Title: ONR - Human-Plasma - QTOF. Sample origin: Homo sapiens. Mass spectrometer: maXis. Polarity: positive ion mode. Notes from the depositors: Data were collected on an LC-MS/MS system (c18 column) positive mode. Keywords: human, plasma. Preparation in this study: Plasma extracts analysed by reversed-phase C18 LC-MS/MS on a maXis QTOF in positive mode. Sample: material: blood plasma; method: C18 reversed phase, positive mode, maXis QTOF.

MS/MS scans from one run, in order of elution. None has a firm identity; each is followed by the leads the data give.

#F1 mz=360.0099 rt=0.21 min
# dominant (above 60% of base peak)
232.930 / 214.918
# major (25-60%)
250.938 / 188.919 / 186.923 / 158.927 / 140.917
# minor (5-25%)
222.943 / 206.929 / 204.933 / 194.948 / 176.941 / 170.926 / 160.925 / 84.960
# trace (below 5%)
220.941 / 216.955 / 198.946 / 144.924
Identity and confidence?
Reads as inorganic or metal-containing ion.

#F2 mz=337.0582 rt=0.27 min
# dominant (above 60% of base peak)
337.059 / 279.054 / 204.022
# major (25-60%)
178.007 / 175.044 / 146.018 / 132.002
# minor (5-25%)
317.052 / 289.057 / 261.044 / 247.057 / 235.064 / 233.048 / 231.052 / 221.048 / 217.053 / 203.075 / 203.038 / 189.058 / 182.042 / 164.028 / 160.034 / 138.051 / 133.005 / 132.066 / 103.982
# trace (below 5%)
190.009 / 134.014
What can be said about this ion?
Neutral losses: HF to 317.052. By mass alone: 132.066 C5H10NO3+.

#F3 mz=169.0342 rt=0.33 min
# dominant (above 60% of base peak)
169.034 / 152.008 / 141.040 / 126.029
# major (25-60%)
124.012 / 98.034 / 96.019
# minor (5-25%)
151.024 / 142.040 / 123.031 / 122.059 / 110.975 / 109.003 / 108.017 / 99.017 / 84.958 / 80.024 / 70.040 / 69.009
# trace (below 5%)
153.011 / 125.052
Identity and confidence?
[M+H]+ of C5H4N4O3, probably Uric acid, O=c1[nH]c(=O)c2[nH]c(O)nc2[nH]1. Class: Imidazopyrimidines.
Chance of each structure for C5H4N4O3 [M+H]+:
- 0.85 Uric acid, O=c1[nH]c(=O)c2[nH]c(O)nc2[nH]1
- 0.04 2,4-dihydro-1H-pyrazolo[4,3-d]pyrimidine-3,5,7-trione, O=c1[nH]c(=O)c2[nH][nH]c(=O)c2[nH]1
- 0.11 not listed

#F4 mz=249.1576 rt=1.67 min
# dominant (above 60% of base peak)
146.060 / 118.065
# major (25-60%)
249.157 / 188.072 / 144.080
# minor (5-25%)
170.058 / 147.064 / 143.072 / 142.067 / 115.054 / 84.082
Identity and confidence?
By mass alone: 144.080 C10H10N+, 84.082 C5H10N+.

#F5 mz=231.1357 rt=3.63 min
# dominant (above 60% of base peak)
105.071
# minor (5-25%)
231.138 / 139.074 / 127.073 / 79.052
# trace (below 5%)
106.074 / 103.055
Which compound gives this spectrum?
Tentatively 2-N-[(2-methylphenyl)methyl]-1,3,5-triazine-2,4,6-triamine, Cc1ccccc1CNc1nc(N)nc(N)n1 (C11H14N6, [M+H]+). Class: Benzene and substituted derivatives.
Chance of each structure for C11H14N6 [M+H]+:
- 0.51 2-N-[(2-methylphenyl)methyl]-1,3,5-triazine-2,4,6-triamine, Cc1ccccc1CNc1nc(N)nc(N)n1
- 0.04 2-N-[(4-methylphenyl)methyl]-1,3,5-triazine-2,4,6-triamine, Cc1ccc(CNc2nc(N)nc(N)n2)cc1
- 0.45 not listed

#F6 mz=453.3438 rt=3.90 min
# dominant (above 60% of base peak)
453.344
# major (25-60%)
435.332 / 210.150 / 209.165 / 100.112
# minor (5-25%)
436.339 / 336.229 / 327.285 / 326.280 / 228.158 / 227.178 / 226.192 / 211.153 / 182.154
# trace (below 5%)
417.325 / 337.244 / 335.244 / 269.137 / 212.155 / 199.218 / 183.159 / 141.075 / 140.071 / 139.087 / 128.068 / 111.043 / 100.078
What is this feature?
Composition C24H45N4O4+; not identified further. Class: Lactams.

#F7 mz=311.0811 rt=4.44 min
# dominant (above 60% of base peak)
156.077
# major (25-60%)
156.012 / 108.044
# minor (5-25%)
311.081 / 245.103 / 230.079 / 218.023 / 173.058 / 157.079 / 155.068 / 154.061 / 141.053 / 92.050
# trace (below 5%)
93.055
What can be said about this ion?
[M+H]+ of C12H14N4O4S, probably Sulfadimethoxine, COc1cc(NS(=O)(=O)c2ccc(N)cc2)nc(OC)n1. Class: Benzene and substituted derivatives.
Chance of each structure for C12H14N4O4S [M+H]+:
- 0.79 Sulfadimethoxine, COc1cc(NS(=O)(=O)c2ccc(N)cc2)nc(OC)n1
- 0.09 sulphamoprine, COc1cc(OC)nc(NS(=O)(=O)c2ccc(N)cc2)n1
- 0.05 Sulfadoxine, COc1ncnc(NS(=O)(=O)c2ccc(N)cc2)c1OC
- 0.07 not listed

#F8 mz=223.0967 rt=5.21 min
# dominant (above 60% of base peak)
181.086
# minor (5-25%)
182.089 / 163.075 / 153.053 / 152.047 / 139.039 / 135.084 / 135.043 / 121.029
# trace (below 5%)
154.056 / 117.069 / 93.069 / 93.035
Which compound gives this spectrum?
Composition C12H15O4+; not identified further. Class: Fatty Acyls.
Chance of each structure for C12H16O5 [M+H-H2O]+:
- 0.30 CMPF, CCCc1oc(CCC(=O)O)c(C(=O)O)c1C
- 0.70 not listed

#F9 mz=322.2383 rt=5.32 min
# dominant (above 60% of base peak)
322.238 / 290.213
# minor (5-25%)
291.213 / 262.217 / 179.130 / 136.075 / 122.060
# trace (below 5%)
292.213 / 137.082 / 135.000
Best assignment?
Main product ions: 290.213 C18H28NO2+, 262.217 C17H28NO+. [M+H]+ of C19H31NO3; a weak lead is methyl 12-(5-hydroxy-6-methyl-2-pyridinyl)dodecanoate, COC(=O)CCCCCCCCCCCc1ccc(O)c(C)n1 or something close to it.
Chance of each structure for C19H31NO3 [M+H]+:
- 0.27 methyl 12-(5-hydroxy-6-methyl-2-pyridinyl)dodecanoate, COC(=O)CCCCCCCCCCCc1ccc(O)c(C)n1
- 0.73 not listed

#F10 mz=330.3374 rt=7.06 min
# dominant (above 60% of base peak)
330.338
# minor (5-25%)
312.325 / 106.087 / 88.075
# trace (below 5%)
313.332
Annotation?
Composition C20H44NO2+; not identified further.
Chance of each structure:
- 0.30 eicosanoate, CCCCCCCCCCCCCCCCCCCC(=O)O as [M+NH4]+
- 0.05 2-[hexadecyl(2-hydroxyethyl)amino]ethanol, CCCCCCCCCCCCCCCCN(CCO)CCO as [M+H]+
- 0.03 1-hydroxyicosan-3-one, CCCCCCCCCCCCCCCCCC(=O)CCO as [M+NH4]+
- 0.62 not listed

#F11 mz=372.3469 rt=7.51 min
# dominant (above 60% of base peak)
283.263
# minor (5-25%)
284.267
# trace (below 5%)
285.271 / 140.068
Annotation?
[M]+ of C22H46NO3; a weak lead is 2-hexadecanoyloxyethyl-(2-hydroxyethyl)-dimethylazanium, CCCCCCCCCCCCCCCC(=O)OCC[N+](C)(C)CCO or something close to it. Class: Organonitrogen compounds.
Chance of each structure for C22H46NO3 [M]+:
- 0.63 2-hexadecanoyloxyethyl-(2-hydroxyethyl)-dimethylazanium, CCCCCCCCCCCCCCCC(=O)OCC[N+](C)(C)CCO
- 0.37 not listed

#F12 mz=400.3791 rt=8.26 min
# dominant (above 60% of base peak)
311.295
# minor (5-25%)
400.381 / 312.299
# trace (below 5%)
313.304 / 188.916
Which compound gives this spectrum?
[M]+ of C24H50NO3; a weak lead is 2-hydroxyethyl-dimethyl-(2-octadecanoyloxyethyl)azanium, CCCCCCCCCCCCCCCCCC(=O)OCC[N+](C)(C)CCO or something close to it.
Chance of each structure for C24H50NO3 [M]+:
- 0.59 2-hydroxyethyl-dimethyl-(2-octadecanoyloxyethyl)azanium, CCCCCCCCCCCCCCCCCC(=O)OCC[N+](C)(C)CCO
- 0.41 not listed

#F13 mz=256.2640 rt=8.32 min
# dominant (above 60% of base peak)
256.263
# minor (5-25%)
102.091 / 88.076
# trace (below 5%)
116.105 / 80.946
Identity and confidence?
Fragment formulas: 102.091 C5H12NO+, 88.076 C4H10NO+. [M+H]+ of C16H33NO; a weak lead is Palmitamide, CCCCCCCCCCCCCCCC(N)=O or something close to it.
Chance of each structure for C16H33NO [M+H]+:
- 0.38 Palmitamide, CCCCCCCCCCCCCCCC(N)=O
- 0.62 not listed

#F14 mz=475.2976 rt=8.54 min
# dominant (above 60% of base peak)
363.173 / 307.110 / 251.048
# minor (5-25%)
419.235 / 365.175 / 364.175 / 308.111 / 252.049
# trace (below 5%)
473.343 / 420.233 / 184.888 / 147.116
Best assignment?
Ion C28H44O4P+, likely [M+H]+ of C28H43O4P; structure open. Class: Organic phosphoric acids and derivatives.
Chance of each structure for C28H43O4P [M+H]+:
- 0.30 bis(2,4-ditert-butylphenyl) hydrogen phosphate, CC(C)(C)c1ccc(OP(=O)(O)Oc2ccc(C(C)(C)C)cc2C(C)(C)C)c(C(C)(C)C)c1
- 0.07 bis(2,6-ditert-butylphenyl) hydrogen phosphate, CC(C)(C)c1cccc(C(C)(C)C)c1OP(=O)(O)Oc1c(C(C)(C)C)cccc1C(C)(C)C
- 0.04 CC(C)(C)CC(C)(C)c1ccc(OP(=O)(O)Oc2ccc(C(C)(C)CC(C)(C)C)cc2)cc1
- 0.03 bis(3,5-ditert-butylphenyl) hydrogen phosphate, CC(C)(C)c1cc(OP(=O)(O)Oc2cc(C(C)(C)C)cc(C(C)(C)C)c2)cc(C(C)(C)C)c1
- 0.56 not listed

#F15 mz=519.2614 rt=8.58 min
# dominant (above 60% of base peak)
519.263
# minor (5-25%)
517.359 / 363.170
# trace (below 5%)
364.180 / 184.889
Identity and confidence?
Ion formula probably C24H40N4NaO5S+. This ion alone may not settle the call.

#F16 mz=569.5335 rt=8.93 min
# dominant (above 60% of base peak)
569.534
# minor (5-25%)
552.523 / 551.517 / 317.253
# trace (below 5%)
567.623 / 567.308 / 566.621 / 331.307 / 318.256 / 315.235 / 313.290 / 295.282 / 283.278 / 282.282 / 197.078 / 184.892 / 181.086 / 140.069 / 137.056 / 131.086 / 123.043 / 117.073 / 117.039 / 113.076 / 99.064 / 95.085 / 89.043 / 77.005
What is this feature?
By mass alone: 131.086 C10H11+, 95.085 C7H11+.

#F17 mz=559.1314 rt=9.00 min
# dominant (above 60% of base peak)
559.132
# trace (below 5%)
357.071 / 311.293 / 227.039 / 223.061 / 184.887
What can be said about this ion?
Reads as siloxane background ion. This scan alone may not settle the call.

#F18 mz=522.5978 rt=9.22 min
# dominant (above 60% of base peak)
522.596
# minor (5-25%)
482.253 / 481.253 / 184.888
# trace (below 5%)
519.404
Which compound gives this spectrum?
Composition C36H76N+; not identified further. This scan alone may not settle the call.

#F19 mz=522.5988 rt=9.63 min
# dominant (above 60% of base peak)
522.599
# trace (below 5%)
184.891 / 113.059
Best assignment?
Composition C36H76N+; not identified further. This scan alone may not settle the call.
